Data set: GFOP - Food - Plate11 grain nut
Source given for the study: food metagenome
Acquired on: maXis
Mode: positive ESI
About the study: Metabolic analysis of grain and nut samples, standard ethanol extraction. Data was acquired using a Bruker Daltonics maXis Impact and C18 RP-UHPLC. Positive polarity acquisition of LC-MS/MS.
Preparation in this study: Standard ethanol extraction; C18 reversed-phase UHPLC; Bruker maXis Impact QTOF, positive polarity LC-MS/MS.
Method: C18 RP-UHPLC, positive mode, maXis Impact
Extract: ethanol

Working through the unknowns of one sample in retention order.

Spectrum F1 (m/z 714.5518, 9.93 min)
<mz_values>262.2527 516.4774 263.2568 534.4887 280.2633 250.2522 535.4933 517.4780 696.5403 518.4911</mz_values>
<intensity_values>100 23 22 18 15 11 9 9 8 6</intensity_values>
<annotation>"C18H32N+" "C34H62NO2+ (C6H14O7 lost)" "" "C34H64NO3+ (C6H12O6 lost)" "C18H34NO+" "C17H32N+" "" "" "C40H74NO8+ (H2O lost)" "C34H64NO2+ (C6H12O7 lost)"</annotation>
Identity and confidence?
A weak lead: HexCer 34:2;O3, C40H75NO9, [M+H]+.

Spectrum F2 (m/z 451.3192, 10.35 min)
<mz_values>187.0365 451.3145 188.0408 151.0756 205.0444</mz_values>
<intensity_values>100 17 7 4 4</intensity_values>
<annotation>"C9H8NaO3+" "C28H44NaO3+ precursor" "" "C9H11O2+" ""</annotation>
What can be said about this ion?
Tentative composition C28H44NaO3+. Another ion of the same compound would help confirm this.

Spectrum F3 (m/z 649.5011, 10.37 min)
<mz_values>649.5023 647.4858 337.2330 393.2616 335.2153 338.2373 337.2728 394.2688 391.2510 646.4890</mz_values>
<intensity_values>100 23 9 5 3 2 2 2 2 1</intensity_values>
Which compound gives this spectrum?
Tentative composition C37H70NaO7+.

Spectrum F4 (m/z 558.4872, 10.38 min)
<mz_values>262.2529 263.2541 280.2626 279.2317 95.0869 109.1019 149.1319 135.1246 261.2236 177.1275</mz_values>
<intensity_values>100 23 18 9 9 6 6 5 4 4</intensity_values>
<annotation>"C18H32N+" "" "C18H34NO+" "C18H31O2+" "" "C8H13+" "C11H17+" "" "" "C12H17O+"</annotation>
What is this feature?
Ion C36H64NO3+, likely [M+H]+ of C36H63NO3; structure open. Likely class: Fatty Acyls.

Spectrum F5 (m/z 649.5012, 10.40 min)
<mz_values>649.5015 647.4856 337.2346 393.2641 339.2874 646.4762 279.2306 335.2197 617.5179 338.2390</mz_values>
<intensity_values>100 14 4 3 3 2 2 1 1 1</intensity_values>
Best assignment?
Tentative composition C37H70NaO7+. This scan alone may not settle the call.

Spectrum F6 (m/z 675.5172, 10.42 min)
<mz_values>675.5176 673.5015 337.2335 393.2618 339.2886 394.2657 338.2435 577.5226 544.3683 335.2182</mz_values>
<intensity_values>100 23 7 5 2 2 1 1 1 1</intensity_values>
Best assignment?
Composition C39H72NaO7+; not identified further.

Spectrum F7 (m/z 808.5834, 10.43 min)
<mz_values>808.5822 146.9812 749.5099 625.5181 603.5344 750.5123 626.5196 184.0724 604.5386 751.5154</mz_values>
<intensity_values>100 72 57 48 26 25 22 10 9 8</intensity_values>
<annotation>"C44H84NNaO8P+ precursor" "C2H5NaO4P+" "C41H75NaO8P+ (C3H9N lost)" "" "" "" "" "" "" ""</annotation>
Best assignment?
Ion C44H84NNaO8P+, likely [M+Na]+ of C44H84NO8P; structure open. Likely class: Glycerophospholipids.

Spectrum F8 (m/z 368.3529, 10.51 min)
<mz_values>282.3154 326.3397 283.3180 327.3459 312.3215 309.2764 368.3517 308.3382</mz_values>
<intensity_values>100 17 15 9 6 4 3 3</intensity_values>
<annotation>"C19H40N+ (C4H6O2 lost)" "" "" "" "" "" "C23H46NO2+ precursor" ""</annotation>
What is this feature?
Tentative composition C23H46NO2+. This scan alone may not settle the call.

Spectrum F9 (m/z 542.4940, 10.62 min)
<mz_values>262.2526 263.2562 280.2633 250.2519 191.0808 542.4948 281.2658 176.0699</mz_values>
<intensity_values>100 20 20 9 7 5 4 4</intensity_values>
<annotation>"C18H32N+" "" "C18H34NO+" "C17H32N+" "" "C36H64NO2+ precursor" "" "C10H10NO2+"</annotation>
Best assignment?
A weak lead: Cer 36:4;O2, C36H65NO3, [M+H-H2O]+.

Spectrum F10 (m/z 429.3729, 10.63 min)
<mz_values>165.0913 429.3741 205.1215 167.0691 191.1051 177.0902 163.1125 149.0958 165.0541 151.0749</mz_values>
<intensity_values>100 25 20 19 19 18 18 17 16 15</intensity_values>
<annotation>"C10H13O2+" "C29H49O2+ precursor" "C13H17O2+" "" "" "C11H13O2+" "C11H15O+" "C10H13O+" "" "C9H11O2+"</annotation>
Best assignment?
Tentative composition C29H49O2+.
Structure candidates, most likely first: 30% Cc1c(C)c2c(c(C)c1O)C=CC(C)(CCCC(C)CCCC(C)CCCC(C)C)O2 as [M+H]+ | 7% Tocopherylquinone, CC1=C(C)C(=O)C(CCC(C)(O)CCCC(C)CCCC(C)CCCC(C)C)=C(C)C1=O as [M+H-H2O]+ | 63% not listed

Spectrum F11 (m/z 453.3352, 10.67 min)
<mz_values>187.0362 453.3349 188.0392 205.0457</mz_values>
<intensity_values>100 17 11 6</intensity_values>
<annotation>"C9H8NaO3+" "C28H46NaO3+ precursor" "" ""</annotation>
Annotation?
Tentative composition C28H46NaO3+.
Structure candidates for C28H46O3 [M+Na]+, most likely first: 11% Cc1c(O)cc2c(c1C=O)OC(C)(CCCC(C)CCCC(C)CCCC(C)C)CC2 | 10% Cc1cc(O)c(C=O)c2c1OC(C)(CCCC(C)CCCC(C)CCCC(C)C)CC2 | 6% CC(=O)c1c(O)ccc2c1OC(C)(CCCC(C)CCCC(C)CCCC(C)C)CC2 | 4% CC(=O)c1cc2c(cc1O)OC(C)(CCCC(C)CCCC(C)CCCC(C)C)CC2 | 69% not listed

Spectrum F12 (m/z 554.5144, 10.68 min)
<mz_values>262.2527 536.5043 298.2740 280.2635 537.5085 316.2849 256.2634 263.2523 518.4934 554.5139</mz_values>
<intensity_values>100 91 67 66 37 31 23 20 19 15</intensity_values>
<annotation>"C18H32N+" "C34H66NO3+ (H2O lost)" "C18H36NO2+" "C18H34NO+" "" "C18H38NO3+" "C16H34NO+" "" "C34H64NO2+ (2 H2O lost)" "C34H68NO4+ precursor"</annotation>
Which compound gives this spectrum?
A weak lead: Cer 34:1;O3, C34H67NO4, [M+H]+.

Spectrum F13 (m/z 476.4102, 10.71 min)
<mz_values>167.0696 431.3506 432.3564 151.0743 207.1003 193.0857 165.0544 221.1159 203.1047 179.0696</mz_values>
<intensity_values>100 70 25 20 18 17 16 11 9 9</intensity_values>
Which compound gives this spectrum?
Mass differences fit C2H7N to 431.3506. Ranked ion formulas (unconfirmed): C30H54NO3+ (73% of fragment height). Top candidate: [M+H]+ of C30H53NO3. If C30H54NO3+: fragments: 431.3506 C28H47O3+, 221.1159 C13H17O3+, 207.1003 C12H15O3+, 193.0857 C11H13O3+, 179.0696 C10H11O3+, 167.0696 C9H11O3+, 165.0544 C9H9O3+, 151.0743 C9H11O2+. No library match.

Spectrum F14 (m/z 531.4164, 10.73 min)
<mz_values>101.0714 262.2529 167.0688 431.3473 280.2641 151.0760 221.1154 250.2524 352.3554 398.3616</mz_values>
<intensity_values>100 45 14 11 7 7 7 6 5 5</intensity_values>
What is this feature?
Low-mass fragments fit 151.0760 C9H11O2+, 101.0714 C4H9N2O+. No confident formula. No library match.

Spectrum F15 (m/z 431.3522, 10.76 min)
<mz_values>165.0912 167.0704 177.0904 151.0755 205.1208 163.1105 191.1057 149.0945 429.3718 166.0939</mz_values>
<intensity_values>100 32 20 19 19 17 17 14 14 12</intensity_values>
<annotation>"C10H13O2+" "C9H11O3+" "C11H13O2+" "C9H11O2+" "" "" "C12H15O2+" "" "" ""</annotation>
What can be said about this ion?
Tentative composition C28H47O3+. This scan alone may not settle the call.
Structure candidates for C28H46O3 [M+H]+, most likely first: 7% CC1=C(C)C2=C(CCC(C)(CCCC(C)CCCC(C)CCCC(C)C)O2)C(=O)C1=O | 4% CC(=CCC1=C(O)C(C)=C(C)C(=O)C1=O)CCCC(C)CCCC(C)CCCC(C)C | 3% Cc1c(O)cc2c(c1C)OC(C)(CCCC(C)CCCC(C)CCCC(C)C)CC2=O | 86% not listed

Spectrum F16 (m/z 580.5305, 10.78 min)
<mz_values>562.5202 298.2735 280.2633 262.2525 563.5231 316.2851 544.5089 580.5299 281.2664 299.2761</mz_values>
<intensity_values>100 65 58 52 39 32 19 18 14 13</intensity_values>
<annotation>"C36H68NO3+ (H2O lost)" "C18H36NO2+" "C18H34NO+" "C18H32N+" "" "C18H38NO3+" "C36H66NO2+ (2 H2O lost)" "C36H70NO4+ precursor" "" ""</annotation>
Identity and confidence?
A weak lead: Cer 36:2;O3, C36H69NO4, [M+H]+.

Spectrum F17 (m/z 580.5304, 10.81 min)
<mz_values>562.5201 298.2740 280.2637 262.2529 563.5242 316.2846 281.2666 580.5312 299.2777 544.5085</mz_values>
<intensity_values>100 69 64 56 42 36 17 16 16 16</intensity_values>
<annotation>"C36H68NO3+ (H2O lost)" "C18H36NO2+" "C18H34NO+" "C18H32N+" "" "C18H38NO3+" "" "C36H70NO4+ precursor" "" "C36H66NO2+ (2 H2O lost)"</annotation>
Identity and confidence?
A weak lead: Cer 36:2;O3, C36H69NO4, [M+H]+.

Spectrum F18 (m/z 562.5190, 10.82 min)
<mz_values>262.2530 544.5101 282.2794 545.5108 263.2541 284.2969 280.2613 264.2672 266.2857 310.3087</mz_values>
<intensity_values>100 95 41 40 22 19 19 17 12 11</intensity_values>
<annotation>"C18H32N+" "C36H66NO2+ (H2O lost)" "C18H36NO+" "" "" "" "" "C18H34N+" "" "C20H40NO+"</annotation>
Annotation?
A weak lead: Cer 36:3;O2, C36H67NO3, [M+H]+.

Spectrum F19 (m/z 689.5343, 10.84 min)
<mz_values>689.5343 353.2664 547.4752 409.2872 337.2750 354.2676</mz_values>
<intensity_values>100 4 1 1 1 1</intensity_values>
<annotation>"C40H74NaO7+ precursor" "" "" "" "C21H37O3+" ""</annotation>
What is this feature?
Tentative composition C40H74NaO7+.

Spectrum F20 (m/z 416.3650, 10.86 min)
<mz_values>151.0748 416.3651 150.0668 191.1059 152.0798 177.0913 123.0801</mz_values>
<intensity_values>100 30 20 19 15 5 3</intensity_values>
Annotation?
Ranked ion formulas (unconfirmed): C24H51NO2P+ (72% of fragment height). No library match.

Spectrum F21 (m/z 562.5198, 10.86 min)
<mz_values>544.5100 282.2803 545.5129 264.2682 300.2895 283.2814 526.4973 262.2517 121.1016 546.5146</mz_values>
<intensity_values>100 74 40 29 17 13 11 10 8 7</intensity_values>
<annotation>"C36H66NO2+ (H2O lost)" "" "" "C18H34N+" "C18H38NO2+" "" "C36H64NO+ (2 H2O lost)" "C18H32N+" "C9H13+" ""</annotation>
Identity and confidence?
A weak lead: Cer 36:3;O2, C36H67NO3, [M+H]+.

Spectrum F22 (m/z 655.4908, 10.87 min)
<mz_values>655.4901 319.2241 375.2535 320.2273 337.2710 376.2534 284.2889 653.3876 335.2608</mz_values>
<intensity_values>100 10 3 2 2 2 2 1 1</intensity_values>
<annotation>"C39H68NaO6+ precursor" "C18H32NaO3+" "C23H35O4+" "" "C19H38NaO3+" "" "" "" ""</annotation>
Annotation?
Ion C39H68NaO6+, likely [M+Na]+ of C39H68O6; structure open. This scan alone may not settle the call.

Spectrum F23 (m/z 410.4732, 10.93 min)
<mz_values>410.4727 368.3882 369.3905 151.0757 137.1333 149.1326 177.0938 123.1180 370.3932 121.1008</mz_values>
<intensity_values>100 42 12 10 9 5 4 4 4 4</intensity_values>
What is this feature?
Tentative composition C28H60N+. This scan alone may not settle the call.

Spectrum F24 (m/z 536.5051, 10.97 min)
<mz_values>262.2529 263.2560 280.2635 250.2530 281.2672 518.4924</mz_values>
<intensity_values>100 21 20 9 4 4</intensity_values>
<annotation>"C18H32N+" "" "C18H34NO+" "C17H32N+" "" "C34H64NO2+ (H2O lost)"</annotation>
What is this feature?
A weak lead: Cer 34:2;O2, C34H65NO3, [M+H]+.

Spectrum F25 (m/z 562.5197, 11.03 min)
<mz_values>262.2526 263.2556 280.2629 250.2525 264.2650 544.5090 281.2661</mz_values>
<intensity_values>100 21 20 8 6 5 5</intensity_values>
<annotation>"C18H32N+" "" "C18H34NO+" "C17H32N+" "" "C36H66NO2+ (H2O lost)" ""</annotation>
What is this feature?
Likely the lipid Cer 36:3;O2 (C36H67NO3, [M+H]+).

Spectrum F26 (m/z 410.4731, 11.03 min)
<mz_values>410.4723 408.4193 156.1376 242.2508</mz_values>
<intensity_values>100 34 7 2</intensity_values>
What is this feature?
Tentative composition C28H60N+. This scan alone may not settle the call.

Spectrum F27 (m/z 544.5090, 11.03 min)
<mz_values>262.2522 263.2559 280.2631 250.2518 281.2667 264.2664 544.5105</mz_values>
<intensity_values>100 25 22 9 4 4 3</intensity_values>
<annotation>"C18H32N+" "" "C18H34NO+" "C17H32N+" "" "" "C36H66NO2+ precursor"</annotation>
Best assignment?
A weak lead: Cer 36:3;O2, C36H67NO3, [M+H-H2O]+.

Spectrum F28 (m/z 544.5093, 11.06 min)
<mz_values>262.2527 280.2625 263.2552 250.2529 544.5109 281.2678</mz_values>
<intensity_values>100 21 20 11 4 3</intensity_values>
<annotation>"C18H32N+" "C18H34NO+" "" "C17H32N+" "C36H66NO2+ precursor" ""</annotation>
Annotation?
A weak lead: Cer 36:3;O2, C36H67NO3, [M+H-H2O]+.

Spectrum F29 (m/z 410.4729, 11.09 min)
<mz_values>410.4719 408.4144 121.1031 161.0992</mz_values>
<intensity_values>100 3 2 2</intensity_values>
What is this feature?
Tentative composition C28H60N+. This scan alone may not settle the call.

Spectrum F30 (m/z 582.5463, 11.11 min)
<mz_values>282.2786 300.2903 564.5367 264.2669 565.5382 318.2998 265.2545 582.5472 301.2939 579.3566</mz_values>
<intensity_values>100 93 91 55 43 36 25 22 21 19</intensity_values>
<annotation>"C18H36NO+" "C18H38NO2+" "C36H70NO3+ (H2O lost)" "C18H34N+" "" "C18H40NO3+" "" "C36H72NO4+ precursor" "" ""</annotation>
What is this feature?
Composition C36H72NO4+; not identified further. This scan alone may not settle the call.

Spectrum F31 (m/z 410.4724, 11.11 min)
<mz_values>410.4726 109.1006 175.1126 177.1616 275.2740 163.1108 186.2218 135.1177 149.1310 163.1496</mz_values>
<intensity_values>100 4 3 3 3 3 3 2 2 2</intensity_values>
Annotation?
Tentative composition C28H60N+.

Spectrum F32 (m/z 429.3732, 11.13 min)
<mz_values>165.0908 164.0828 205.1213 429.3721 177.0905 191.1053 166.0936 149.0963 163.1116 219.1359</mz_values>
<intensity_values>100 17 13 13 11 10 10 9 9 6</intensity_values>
<annotation>"C10H13O2+" "C10H12O2+•" "C13H17O2+" "C29H49O2+ precursor" "C11H13O2+" "" "" "C10H13O+" "C11H15O+" ""</annotation>
What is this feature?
Ion C29H49O2+, likely [M+H]+ of C29H48O2; structure open. Likely class: Prenol lipids.
Structure candidates for C29H48O2 [M+H]+, most likely first: 30% C=C(C)CCCC(C)CCCC(C)CCCC1(C)CCc2c(C)c(O)c(C)c(C)c2O1 | 3% C=C(C)C(CCC(C)CCCC(C)C)CCC1(C)CCc2c(C)c(O)c(C)c(C)c2O1 | 67% not listed

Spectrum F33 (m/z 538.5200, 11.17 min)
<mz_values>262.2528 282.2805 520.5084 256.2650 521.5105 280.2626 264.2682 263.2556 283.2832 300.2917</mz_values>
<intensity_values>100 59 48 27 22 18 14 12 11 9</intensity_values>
<annotation>"C18H32N+" "" "C34H66NO2+ (H2O lost)" "" "" "C18H34NO+" "C18H34N+" "" "" ""</annotation>
Best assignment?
Ion C34H68NO3+, likely [M+H]+ of C34H67NO3; structure open.

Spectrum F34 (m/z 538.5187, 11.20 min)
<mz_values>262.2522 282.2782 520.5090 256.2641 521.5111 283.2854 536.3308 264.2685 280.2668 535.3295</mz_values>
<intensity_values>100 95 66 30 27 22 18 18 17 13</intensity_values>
<annotation>"C18H32N+" "C18H36NO+" "C34H66NO2+ (H2O lost)" "C16H34NO+" "" "" "" "C18H34N+" "" ""</annotation>
What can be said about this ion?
Ion C34H68NO3+, likely [M+H]+ of C34H67NO3; structure open.
